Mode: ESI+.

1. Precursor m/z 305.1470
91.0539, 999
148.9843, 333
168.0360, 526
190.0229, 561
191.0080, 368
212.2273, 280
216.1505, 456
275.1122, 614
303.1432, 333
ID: Ion formula probably C14H22N2NaO4+. A better scan would help confirm this. Eluted at 10.4 min.
Assigned peaks: m/z 275.1122 C13H18NNaO4+•; m/z 190.0229 C8H7NaO4+•; m/z 91.0539 C7H7+

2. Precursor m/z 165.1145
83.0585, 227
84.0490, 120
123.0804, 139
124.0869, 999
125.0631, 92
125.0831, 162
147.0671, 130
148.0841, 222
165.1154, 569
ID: Tentative formulas, best first: C8H13N4+, score 0.74. If C8H13N4+: main product ions: 125.0831 C5H9N4+, 124.0869 C6H10N3+. Eluted at 9.8 min.

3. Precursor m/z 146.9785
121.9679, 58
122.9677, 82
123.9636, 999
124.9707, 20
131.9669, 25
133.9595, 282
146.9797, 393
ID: Likely inorganic or metal-containing ion. Eluted at 10.2 min.

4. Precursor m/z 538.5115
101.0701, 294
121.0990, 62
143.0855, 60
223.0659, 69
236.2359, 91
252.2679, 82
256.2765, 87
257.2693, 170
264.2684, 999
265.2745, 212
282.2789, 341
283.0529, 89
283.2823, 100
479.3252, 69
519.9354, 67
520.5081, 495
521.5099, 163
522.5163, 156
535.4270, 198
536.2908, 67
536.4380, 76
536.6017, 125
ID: Low-mass fragments fit 143.0855 C11H11+, 101.0701 C4H9N2O+. Eluted at 9.9 min.

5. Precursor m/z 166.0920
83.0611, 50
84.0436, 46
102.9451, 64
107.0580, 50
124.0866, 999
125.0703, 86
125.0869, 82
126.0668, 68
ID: Unknown. Eluted at 9.8 min.

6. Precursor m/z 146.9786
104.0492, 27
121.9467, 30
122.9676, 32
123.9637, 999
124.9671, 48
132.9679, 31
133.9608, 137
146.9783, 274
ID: Likely inorganic or metal-containing ion. Eluted at 9.7 min.

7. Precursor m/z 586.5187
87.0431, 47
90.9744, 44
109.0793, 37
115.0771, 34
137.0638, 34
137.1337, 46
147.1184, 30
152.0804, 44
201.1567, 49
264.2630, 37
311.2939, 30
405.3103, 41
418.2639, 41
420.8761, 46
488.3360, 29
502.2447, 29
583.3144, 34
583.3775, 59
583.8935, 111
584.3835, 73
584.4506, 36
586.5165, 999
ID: The ion is C36H69NNaO3+. This ion alone may not settle the call. Eluted at 10.0 min.

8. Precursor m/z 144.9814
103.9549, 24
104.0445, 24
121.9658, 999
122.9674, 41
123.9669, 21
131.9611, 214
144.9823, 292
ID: Likely inorganic or metal-containing ion. Eluted at 9.7 min.

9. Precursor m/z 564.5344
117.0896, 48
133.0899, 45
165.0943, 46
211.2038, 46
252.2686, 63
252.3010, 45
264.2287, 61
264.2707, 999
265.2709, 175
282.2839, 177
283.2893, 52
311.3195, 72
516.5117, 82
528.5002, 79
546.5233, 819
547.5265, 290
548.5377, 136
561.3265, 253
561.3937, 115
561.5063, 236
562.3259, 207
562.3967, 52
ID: The ion is C36H70NO3+. A better scan would help confirm this. Eluted at 10.0 min.

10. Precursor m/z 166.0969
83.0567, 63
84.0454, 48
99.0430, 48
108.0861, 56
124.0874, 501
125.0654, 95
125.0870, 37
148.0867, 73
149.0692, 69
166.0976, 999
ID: Likely formula C8H11N3O ([M+H]+, ion C8H12N3O+). Eluted at 9.7 min.
Assigned peaks: m/z 166.0976 C8H12N3O+ (precursor); m/z 148.0867 C8H10N3+ (loss of H2O); m/z 124.0874 C6H10N3+ (loss of C2H2O); m/z 84.0454 C4H6NO+ (loss of C4H6N2)
Structure candidates for C8H11N3O [M+H]+, most likely first: CC(=O)Nc1ccc(C)c(N)n1 (in silico) 8%; CC(=O)Nc1cc(C)cc(N)n1 (in silico) 4%; CC(=O)Nc1nc(N)ccc1C (in silico) 3%; something else 85%

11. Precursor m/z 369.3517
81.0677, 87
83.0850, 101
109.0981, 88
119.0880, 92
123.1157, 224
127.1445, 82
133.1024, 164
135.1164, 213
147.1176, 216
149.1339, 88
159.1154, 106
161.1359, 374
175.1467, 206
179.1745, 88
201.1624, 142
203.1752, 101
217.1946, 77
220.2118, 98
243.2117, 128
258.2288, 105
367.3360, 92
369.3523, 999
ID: The ion is C27H45+. A better scan would help confirm this. Eluted at 9.7 min.

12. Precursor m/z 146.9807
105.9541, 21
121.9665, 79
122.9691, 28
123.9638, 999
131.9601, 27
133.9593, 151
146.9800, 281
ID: Likely inorganic or metal-containing ion. Eluted at 10.3 min.

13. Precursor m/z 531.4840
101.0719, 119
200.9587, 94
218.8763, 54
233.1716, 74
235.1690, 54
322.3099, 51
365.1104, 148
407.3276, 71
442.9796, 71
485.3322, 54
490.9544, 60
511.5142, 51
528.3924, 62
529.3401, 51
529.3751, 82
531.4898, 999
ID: Ion formula probably C32H64N2NaO2+. This ion alone may not settle the call. Eluted at 9.8 min.

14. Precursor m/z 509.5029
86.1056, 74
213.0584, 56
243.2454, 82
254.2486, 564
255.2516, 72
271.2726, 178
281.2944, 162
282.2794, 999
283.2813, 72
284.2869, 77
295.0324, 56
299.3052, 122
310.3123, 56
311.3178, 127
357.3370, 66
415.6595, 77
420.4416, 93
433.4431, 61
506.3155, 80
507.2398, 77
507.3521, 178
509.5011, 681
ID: Ion formula probably C32H65N2O2+. A better scan would help confirm this. Eluted at 9.8 min.
Assigned peaks: m/z 509.5011 C32H65N2O2+ (precursor); m/z 433.4431 C30H57O+ (loss of C2H8N2O); m/z 310.3123 C20H40NO+ (loss of C12H25NO); m/z 299.3052 C18H39N2O+; m/z 282.2794 C18H36NO+; m/z 281.2944 C18H37N2+; m/z 254.2486 C16H32NO+
Structure candidates for C32H64N2O2 [M+H]+, most likely first: N-[2-(tetradecanoylamino)ethyl]hexadecanamide, CCCCCCCCCCCCCCCC(=O)NCCNC(=O)CCCCCCCCCCCCC 9%; N-[4-(tetradecanoylamino)butyl]tetradecanamide, CCCCCCCCCCCCCC(=O)NCCCCNC(=O)CCCCCCCCCCCCC 3%; something else 88%

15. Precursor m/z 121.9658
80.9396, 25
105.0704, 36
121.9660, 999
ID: Likely inorganic or metal-containing ion. A better scan would help confirm this. Eluted at 9.8 min.

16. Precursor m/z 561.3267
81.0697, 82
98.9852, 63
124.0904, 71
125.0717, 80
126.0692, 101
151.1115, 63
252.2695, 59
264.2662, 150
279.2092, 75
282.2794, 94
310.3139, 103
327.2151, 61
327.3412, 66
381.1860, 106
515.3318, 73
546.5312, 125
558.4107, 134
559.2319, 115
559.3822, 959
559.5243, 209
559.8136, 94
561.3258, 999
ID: Low-mass fragments fit 125.0717 C6H9N2O+, 81.0697 C6H9+. Eluted at 9.9 min.

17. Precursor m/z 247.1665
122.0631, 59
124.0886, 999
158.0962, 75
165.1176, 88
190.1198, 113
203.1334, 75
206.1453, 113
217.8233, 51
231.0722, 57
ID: Ion formula probably C12H19N6+. A better scan would help confirm this. Much of the strong signal is not assigned to this ion. Eluted at 9.6 min.

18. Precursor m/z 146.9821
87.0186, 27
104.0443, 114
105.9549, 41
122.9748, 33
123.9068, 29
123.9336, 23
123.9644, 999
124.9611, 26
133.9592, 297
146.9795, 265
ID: Likely inorganic or metal-containing ion. Eluted at 9.7 min.

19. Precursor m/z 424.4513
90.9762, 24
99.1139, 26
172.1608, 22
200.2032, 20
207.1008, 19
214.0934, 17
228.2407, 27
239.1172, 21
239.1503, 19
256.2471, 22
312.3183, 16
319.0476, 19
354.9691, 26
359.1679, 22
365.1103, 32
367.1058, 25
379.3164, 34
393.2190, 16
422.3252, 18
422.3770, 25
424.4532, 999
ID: Ion formula probably C28H58NO+. A better scan would help confirm this. Eluted at 10.0 min.

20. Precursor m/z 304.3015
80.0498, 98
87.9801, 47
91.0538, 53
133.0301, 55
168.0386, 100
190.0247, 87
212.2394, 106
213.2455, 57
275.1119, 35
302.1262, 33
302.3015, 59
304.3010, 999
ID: Ion formula probably C21H38N+. Eluted at 10.2 min.

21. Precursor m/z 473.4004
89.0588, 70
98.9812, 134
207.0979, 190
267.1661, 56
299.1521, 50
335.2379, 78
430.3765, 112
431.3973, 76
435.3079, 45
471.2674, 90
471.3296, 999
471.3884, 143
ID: Ion formula probably C31H53O3+. Much of the strong signal is not assigned to this ion. Eluted at 10.1 min.

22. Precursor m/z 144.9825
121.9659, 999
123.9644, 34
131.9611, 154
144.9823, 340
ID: Likely inorganic or metal-containing ion. Eluted at 10.1 min.

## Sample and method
Species: Homo sapiens
MS platform: maXis impact HD
Sample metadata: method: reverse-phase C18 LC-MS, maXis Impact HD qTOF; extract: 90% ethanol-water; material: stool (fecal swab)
Title: American Gut Phase 1 - Metabolomics
